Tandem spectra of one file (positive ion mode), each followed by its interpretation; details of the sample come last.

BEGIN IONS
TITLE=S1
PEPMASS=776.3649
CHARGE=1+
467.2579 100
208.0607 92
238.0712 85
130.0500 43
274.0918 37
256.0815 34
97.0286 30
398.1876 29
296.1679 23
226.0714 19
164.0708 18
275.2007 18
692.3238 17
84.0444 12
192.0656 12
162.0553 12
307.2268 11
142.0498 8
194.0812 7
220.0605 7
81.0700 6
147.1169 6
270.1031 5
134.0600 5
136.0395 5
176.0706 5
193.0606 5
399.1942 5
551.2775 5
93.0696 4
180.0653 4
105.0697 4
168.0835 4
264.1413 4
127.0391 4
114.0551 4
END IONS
Small ions: 147.1169 C11H15+, 142.0498 C6H8NO3+, 130.0500 C5H8NO3+, 97.0286 C5H5O2+, 84.0444 C4H6NO+, 81.0700 C6H9+. It comes off at 253 s.

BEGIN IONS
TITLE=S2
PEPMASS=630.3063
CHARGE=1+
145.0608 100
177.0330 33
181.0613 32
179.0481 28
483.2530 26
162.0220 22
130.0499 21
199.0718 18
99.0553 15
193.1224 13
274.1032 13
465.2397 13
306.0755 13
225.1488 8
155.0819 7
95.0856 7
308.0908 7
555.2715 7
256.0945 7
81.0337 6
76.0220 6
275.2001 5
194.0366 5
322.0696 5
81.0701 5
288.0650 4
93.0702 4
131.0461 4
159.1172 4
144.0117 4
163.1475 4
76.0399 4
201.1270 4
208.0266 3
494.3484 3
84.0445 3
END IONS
Best ion formula, uncertain: C29H48N3O10S+. A better scan would help confirm this. Estimated probability 0.76. It comes off at 242 s.
Peak formulas, by exact mass: m/z 76.0220 C2H6NS+ | m/z 81.0337 C5H5O+ | m/z 81.0701 C6H9+ | m/z 93.0702 C7H9+ | m/z 95.0856 C7H11+ | m/z 99.0553 C4H7N2O+ | m/z 130.0499 C5H8NO3+ | m/z 131.0461 C4H7N2O3+ | m/z 144.0117 C5H6NO2S+ | m/z 145.0608 C5H9N2O3+ | m/z 155.0819 C7H11N2O2+ | m/z 159.1172 C12H15+ | m/z 162.0220 C5H8NO3S+ | m/z 179.0481 C5H11N2O3S+ | m/z 181.0613 C8H9N2O3+ | m/z 193.1224 C12H17O2+ | m/z 199.0718 C8H11N2O4+ | m/z 225.1488 C13H21O3+ | m/z 274.1032 C10H16N3O6+ | m/z 275.2001 C18H27O2+ | m/z 465.2397 C27H33N2O5+ | m/z 483.2530 C24H39N2O6S+ | m/z 555.2715 C27H43N2O8S+ (C2H5NO2 lost)

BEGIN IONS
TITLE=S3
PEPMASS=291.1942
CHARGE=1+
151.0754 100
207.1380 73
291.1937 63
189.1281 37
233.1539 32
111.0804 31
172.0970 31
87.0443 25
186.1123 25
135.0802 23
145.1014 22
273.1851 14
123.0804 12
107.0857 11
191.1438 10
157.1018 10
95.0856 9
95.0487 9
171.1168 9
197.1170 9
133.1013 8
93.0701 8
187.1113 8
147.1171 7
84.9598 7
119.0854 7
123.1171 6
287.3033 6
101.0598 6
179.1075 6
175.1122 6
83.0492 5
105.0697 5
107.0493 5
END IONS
Formula candidates: C18H27O3+ (89% of fragment height). If C18H27O3+: fragment formulas: 273.1851 C18H25O2+, 233.1539 C15H21O2+, 207.1380 C13H19O2+, 197.1170 C11H17O3+, 191.1438 C13H19O+, 189.1281 C13H17O+, 187.1113 C13H15O+, 179.1075 C11H15O2+, 175.1122 C12H15O+, 171.1168 C13H15+, 157.1018 C12H13+, 151.0754 C9H11O2+, 147.1171 C11H15+, 145.1014 C11H13+, 135.0802 C9H11O+, 133.1013 C10H13+, 123.1171 C9H15+, 123.0804 C8H11O+, 119.0854 C9H11+, 111.0804 C7H11O+, 107.0857 C8H11+, 107.0493 C7H7O+, 105.0697 C8H9+, 101.0598 C5H9O2+, 95.0856 C7H11+, 95.0487 C6H7O+, 93.0701 C7H9+, 87.0443 C4H7O2+, 83.0492 C5H7O+. It comes off at 239 s.

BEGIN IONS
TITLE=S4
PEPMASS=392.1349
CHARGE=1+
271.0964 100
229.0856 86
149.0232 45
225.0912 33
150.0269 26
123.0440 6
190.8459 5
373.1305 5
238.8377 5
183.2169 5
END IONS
Best ion formula, uncertain: C19H22NO8+. Estimated probability 0.71. It comes off at 245 s.
Peak formulas, by exact mass: m/z 123.0440 C7H7O2+ | m/z 149.0232 C8H5O3+ | m/z 225.0912 C15H13O2+ | m/z 229.0856 C14H13O3+ | m/z 271.0964 C16H15O4+

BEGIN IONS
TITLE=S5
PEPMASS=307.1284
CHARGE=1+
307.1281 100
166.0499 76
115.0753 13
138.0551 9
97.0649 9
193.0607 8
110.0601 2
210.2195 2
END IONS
Formula candidates: C15H19N2O5+ (84% of fragment height). The first would be C15H18N2O5 as [M+H]+. If C15H19N2O5+: peaks explained: 193.0607 C9H9N2O3+, 166.0499 C8H8NO3+, 138.0551 C7H8NO2+, 115.0753 C6H11O2+, 97.0649 C6H9O+. It comes off at 238 s.

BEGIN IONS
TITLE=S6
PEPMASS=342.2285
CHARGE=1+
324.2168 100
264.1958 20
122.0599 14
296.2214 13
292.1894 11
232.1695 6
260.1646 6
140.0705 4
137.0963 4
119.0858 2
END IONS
Best ion formula, uncertain: C18H32NO5+. A better scan would help confirm this. Estimated probability 0.61. It comes off at 239 s.
Peak formulas, by exact mass: m/z 122.0599 C7H8NO+ | m/z 140.0705 C7H10NO2+ | m/z 232.1695 C15H22NO+ | m/z 260.1646 C16H22NO2+ (C2H10O3 lost) | m/z 264.1958 C16H26NO2+ (C2H6O3 lost) | m/z 296.2214 C17H30NO3+ (CH2O2 lost) | m/z 324.2168 C18H30NO4+ (H2O lost)

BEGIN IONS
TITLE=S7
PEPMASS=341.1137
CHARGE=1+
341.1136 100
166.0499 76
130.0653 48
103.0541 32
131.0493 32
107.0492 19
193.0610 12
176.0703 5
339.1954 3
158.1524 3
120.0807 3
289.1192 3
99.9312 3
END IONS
Best ion formula, uncertain: C18H17N2O5+. Estimated probability 0.66. It comes off at 244 s.
Peak formulas, by exact mass: m/z 103.0541 C8H7+ | m/z 107.0492 C7H7O+ | m/z 130.0653 C9H8N+ | m/z 131.0493 C9H7O+ | m/z 166.0499 C8H8NO3+ | m/z 176.0703 C10H10NO2+ | m/z 193.0610 C9H9N2O3+ | m/z 341.1136 C18H17N2O5+ (precursor)

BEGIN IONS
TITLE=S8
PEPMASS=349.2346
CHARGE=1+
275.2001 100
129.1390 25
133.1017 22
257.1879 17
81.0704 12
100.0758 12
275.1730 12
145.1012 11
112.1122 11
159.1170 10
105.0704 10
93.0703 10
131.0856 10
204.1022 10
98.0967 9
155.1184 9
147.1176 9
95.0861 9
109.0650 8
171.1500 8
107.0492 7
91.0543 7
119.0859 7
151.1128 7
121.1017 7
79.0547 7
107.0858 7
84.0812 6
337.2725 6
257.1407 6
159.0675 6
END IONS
Best ion formula, uncertain: C21H33O4+. Estimated probability 0.80. It comes off at 243 s.
Peak formulas, by exact mass: m/z 79.0547 C6H7+ | m/z 81.0704 C6H9+ | m/z 91.0543 C7H7+ | m/z 93.0703 C7H9+ | m/z 95.0861 C7H11+ | m/z 105.0704 C8H9+ | m/z 107.0492 C7H7O+ | m/z 107.0858 C8H11+ | m/z 109.0650 C7H9O+ | m/z 119.0859 C9H11+ | m/z 121.1017 C9H13+ | m/z 131.0856 C10H11+ | m/z 133.1017 C10H13+ | m/z 145.1012 C11H13+ | m/z 147.1176 C11H15+ | m/z 159.1170 C12H15+ | m/z 275.2001 C18H27O2+ (C3H6O2 lost)

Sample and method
Organism: Zea mays
Instrument: Q-Exactive
Preparation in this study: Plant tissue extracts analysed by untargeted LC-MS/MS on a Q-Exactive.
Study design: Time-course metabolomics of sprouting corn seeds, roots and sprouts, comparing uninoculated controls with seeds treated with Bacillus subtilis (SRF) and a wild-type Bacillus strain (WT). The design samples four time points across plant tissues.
Material: sprout
Time: time point T4
Treatment: uninoculated control
Study: Corn Time Laps II
